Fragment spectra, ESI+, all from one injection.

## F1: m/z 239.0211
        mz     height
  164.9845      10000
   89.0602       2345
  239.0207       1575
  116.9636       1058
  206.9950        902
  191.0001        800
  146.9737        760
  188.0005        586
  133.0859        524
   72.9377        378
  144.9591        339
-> Likely iron adduct ion: FeC6H15O6+. (p = 0.93). Retention time: 1.0 min.

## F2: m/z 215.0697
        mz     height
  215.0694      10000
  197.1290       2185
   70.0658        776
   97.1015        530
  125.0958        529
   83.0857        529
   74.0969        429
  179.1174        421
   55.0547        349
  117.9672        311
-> Fragments with one fitting formula: 74.0969 C4H12N+, 55.0547 C4H7+. Formula: undetermined. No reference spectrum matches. Retention time: 1.0 min.

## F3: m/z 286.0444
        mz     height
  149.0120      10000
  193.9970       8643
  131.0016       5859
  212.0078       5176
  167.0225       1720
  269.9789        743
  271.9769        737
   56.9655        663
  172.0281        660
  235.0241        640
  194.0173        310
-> Likely metal adduct ion. (p = 0.62). Retention time: 1.1 min.

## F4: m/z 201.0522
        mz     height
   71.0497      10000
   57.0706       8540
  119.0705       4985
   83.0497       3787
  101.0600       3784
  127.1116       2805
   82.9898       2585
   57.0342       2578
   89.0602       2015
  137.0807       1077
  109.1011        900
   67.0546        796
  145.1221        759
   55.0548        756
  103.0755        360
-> [M+H]+ of C5H13O6P; best candidate, uncertain: OCC(CO)(CO)COP(O)O. (p = 0.69). Retention time: 1.1 min.
Possible structures for C5H13O6P [M+H]+ (probability): 69% OCC(CO)(CO)COP(O)O; 31% none of these
Annotated peaks: 55.0548 C4H7+; 57.0342 C3H5O+; 57.0706 C4H9+; 67.0546 C5H7+; 71.0497 C4H7O+; 82.9898 H4O3P+; 83.0497 C5H7O+; 89.0602 C4H9O2+; 101.0600 C5H9O2+ (H5O4P lost); 119.0705 C5H11O3+ (H3O3P lost)

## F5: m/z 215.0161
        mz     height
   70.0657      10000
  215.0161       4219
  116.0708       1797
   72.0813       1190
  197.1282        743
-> Formula: undetermined. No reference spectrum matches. Retention time: 1.2 min.

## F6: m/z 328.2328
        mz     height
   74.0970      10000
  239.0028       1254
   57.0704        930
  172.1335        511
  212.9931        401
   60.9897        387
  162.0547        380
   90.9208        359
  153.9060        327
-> Fragments with one fitting formula: 172.1335 C9H18NO2+, 74.0970 C4H12N+, 57.0704 C4H9+. Formula: undetermined. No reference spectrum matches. Retention time: 1.2 min.

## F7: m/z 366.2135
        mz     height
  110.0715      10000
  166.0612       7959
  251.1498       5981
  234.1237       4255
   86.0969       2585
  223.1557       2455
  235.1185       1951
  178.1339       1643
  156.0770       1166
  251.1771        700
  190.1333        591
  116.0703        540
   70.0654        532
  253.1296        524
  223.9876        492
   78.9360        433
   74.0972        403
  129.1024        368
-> Tentatively CC(C)CC(N)C(=O)NC(Cc1cnc[nH]1)C(=O)N1CCCC1C(=O)O or a related isomer (C17H27N5O4, [M+H]+). (p = 0.52). Retention time: 1.2 min.
Possible structures for C17H27N5O4 [M+H]+ (probability): 39% CC(C)CC(N)C(=O)NC(Cc1cnc[nH]1)C(=O)N1CCCC1C(=O)O; 17% CCC(C)C(N)C(=O)NC(Cc1cnc[nH]1)C(=O)N1CCCC1C(=O)O; 44% none of these
Annotated peaks: 70.0654 C4H8N+; 74.0972 C4H12N+; 86.0969 C5H12N+; 110.0715 C5H8N3+; 116.0703 C5H10NO2+; 156.0770 C6H10N3O2+; 166.0612 C7H8N3O2+; 178.1339 C10H16N3+; 190.1333 C11H16N3+; 223.1557 C11H19N4O+; 234.1237 C12H16N3O2+; 235.1185 C11H15N4O2+; 251.1498 C12H19N4O2+; 253.1296 C11H17N4O3+

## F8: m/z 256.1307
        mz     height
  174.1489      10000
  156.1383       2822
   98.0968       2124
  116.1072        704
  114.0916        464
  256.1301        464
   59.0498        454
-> Fragments with one fitting formula: 174.1489 C9H20NO2+, 156.1383 C9H18NO+, 116.1072 C6H14NO+, 98.0968 C6H12N+. Formula candidates: C9H23NO5P+ (score 0.19, explains 82%); C11H23KNO3+ (score 0.08, explains 82%). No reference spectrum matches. Retention time: 1.2 min.

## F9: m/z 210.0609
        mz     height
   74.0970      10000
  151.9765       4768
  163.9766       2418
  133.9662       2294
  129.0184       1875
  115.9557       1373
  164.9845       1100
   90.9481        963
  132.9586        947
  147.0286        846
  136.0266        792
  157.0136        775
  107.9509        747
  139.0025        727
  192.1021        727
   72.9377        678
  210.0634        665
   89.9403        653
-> Ion formula probably C6H12NO7+. This spectrum alone may not be enough to confirm it. Much of the strong signal is not assigned to this ion. Retention time: 1.2 min.

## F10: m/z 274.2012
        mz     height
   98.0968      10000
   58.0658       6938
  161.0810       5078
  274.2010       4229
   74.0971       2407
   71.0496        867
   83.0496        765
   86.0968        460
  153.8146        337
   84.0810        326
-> Ion formula probably C14H28NO4+. (p = 0.73). Retention time: 1.2 min.
Annotated peaks: 58.0658 C3H8N+; 71.0496 C4H7O+; 74.0971 C4H12N+; 83.0496 C5H7O+; 86.0968 C5H12N+; 98.0968 C6H12N+; 161.0810 C7H13O4+; 274.2010 C14H28NO4+ precursor

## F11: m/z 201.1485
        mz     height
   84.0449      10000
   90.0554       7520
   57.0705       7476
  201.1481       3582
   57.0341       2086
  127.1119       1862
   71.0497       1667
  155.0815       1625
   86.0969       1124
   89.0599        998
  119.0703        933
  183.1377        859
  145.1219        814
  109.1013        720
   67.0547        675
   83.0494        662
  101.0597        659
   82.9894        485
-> Fragments with one fitting formula: 127.1119 C8H15O+, 119.0703 C5H11O3+, 109.1013 C8H13+, 101.0597 C5H9O2+, 89.0599 C4H9O2+, 83.0494 C5H7O+, 71.0497 C4H7O+, 67.0547 C5H7+. Formula: undetermined. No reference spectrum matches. Retention time: 1.3 min.

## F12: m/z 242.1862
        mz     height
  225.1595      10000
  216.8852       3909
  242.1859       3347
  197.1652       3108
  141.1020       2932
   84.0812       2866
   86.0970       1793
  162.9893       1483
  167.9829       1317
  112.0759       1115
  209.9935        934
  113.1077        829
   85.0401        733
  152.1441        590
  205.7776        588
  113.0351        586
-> C12H24N3O2+; most likely C12H23N3O2 as [M+H]+. No structure assigned. (p = 0.71). Retention time: 1.3 min.
Possible structures for C12H23N3O2 [M+H]+ (probability): 40% 3-(4-aminobutyl)-6-(2-methylpropyl)piperazine-2,5-dione, CC(C)CC1NC(=O)C(CCCCN)NC1=O; 10% 3-(4-aminobutyl)-6-[(2S)-butan-2-yl]piperazine-2,5-dione, CCC(C)C1NC(=O)C(CCCCN)NC1=O (in silico); 50% none of these
Annotated peaks: 84.0812 C5H10N+; 85.0401 C3H5N2O+; 86.0970 C5H12N+; 112.0759 C6H10NO+; 113.0351 C4H5N2O2+; 113.1077 C6H13N2+; 141.1020 C7H13N2O+; 152.1441 C10H18N+ (C2H6N2O2 lost); 197.1652 C11H21N2O+ (CH3NO lost); 225.1595 C12H21N2O2+ (NH3 lost); 242.1859 C12H24N3O2+ precursor

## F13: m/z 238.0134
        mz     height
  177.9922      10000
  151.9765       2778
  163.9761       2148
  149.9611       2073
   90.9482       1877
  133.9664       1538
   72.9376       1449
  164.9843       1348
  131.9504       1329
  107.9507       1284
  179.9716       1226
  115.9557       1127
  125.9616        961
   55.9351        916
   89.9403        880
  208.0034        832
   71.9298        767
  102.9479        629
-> Likely inorganic or metal-containing ion. (p = 0.80). Retention time: 1.3 min.

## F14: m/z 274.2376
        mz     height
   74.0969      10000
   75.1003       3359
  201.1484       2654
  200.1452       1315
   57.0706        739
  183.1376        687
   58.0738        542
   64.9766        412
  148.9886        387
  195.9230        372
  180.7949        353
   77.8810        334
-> Ion formula probably C15H32NO3+. (p = 0.85). Retention time: 1.3 min.
Annotated peaks: 57.0706 C4H9+; 74.0969 C4H12N+; 201.1484 C11H21O3+ (C4H11N lost)

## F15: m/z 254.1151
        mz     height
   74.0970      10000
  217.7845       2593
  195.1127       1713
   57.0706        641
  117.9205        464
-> Fragments with one fitting formula: 74.0970 C4H12N+. Formula candidates: C9H21NO5P+ (score 0.20, explains 42%). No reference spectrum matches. Retention time: 1.3 min.

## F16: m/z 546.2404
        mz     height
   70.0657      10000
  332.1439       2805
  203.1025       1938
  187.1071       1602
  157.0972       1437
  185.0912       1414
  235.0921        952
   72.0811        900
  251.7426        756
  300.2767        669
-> Fragments with one fitting formula: 157.0972 C7H13N2O2+, 72.0811 C4H10N+, 70.0657 C4H8N+. Formula candidates: C22H36N5O11+ (score 0.08, explains 94%). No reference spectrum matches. Retention time: 1.4 min.

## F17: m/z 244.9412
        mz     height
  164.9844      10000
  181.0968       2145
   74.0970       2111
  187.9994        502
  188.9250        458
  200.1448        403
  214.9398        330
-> Likely inorganic or metal-containing ion. (p = 0.80). Retention time: 1.4 min.

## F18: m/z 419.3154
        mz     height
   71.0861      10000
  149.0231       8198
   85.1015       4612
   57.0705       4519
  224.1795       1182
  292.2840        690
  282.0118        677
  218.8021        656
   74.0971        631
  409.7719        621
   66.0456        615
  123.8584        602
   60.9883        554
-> Fragments with one fitting formula: 85.1015 C6H13+, 71.0861 C5H11+. Formula: undetermined. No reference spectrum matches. Retention time: 1.5 min.

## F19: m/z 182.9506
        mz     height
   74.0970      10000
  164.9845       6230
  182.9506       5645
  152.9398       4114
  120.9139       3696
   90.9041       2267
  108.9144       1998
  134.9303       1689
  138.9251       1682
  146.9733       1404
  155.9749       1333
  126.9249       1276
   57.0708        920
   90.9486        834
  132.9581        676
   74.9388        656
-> Likely inorganic or metal-containing ion. (p = 0.80). Retention time: 1.6 min.

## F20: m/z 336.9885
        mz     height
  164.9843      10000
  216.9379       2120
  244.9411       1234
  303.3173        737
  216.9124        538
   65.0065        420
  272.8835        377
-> Likely inorganic or metal-containing ion. (p = 0.65). Retention time: 1.7 min.

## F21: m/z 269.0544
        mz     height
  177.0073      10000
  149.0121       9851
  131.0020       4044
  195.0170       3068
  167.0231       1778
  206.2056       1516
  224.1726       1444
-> Likely metal adduct ion. (p = 0.77). Retention time: 1.7 min.

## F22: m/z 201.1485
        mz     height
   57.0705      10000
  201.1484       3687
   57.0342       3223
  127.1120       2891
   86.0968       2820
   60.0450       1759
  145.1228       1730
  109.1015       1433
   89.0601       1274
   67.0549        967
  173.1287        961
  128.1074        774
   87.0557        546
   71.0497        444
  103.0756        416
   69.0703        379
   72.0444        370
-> Fragments with one fitting formula: 173.1287 C8H17N2O2+, 145.1228 C8H17O2+, 128.1074 C7H14NO+, 127.1120 C8H15O+, 109.1015 C8H13+, 89.0601 C4H9O2+. Formula: undetermined. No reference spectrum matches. Retention time: 1.7 min.

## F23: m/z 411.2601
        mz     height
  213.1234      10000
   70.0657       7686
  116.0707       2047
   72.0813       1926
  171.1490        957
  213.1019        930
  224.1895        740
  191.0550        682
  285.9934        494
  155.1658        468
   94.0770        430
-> [M+H]+ of C20H34N4O5; probably CC(C)C(N)C(=O)NC(C(=O)N1CCCC1C(=O)N1CCCC1C(=O)O)C(C)C or a near isomer. (p = 0.74). Retention time: 1.8 min.
Possible structures for C20H34N4O5 [M+H]+ (probability): 74% CC(C)C(N)C(=O)NC(C(=O)N1CCCC1C(=O)N1CCCC1C(=O)O)C(C)C; 26% none of these
Annotated peaks: 70.0657 C4H8N+; 72.0813 C4H10N+; 116.0707 C5H10NO2+; 171.1490 C9H19N2O+; 213.1019 C13H13N2O+; 213.1234 C10H17N2O3+

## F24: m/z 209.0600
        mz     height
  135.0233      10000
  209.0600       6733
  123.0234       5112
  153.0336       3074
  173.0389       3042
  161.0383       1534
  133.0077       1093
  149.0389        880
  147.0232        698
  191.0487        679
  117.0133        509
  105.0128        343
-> Precursor loses 2 H2O to 173.0389. Formula candidates: C14H9O2+ (score 0.90, explains 59%). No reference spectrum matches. Retention time: 1.8 min.

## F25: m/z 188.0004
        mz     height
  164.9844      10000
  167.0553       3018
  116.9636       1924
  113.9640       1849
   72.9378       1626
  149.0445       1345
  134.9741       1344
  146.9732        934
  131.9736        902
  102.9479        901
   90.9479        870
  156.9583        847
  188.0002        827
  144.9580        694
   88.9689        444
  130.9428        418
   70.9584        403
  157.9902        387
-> Likely inorganic or metal-containing ion. (p = 0.80). Retention time: 1.8 min.

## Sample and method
MS platform: Q Exactive HF
Preparation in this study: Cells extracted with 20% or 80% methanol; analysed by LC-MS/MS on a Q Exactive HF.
Extract: 20% methanol
Medium: BG11
Run type: medium control
Title: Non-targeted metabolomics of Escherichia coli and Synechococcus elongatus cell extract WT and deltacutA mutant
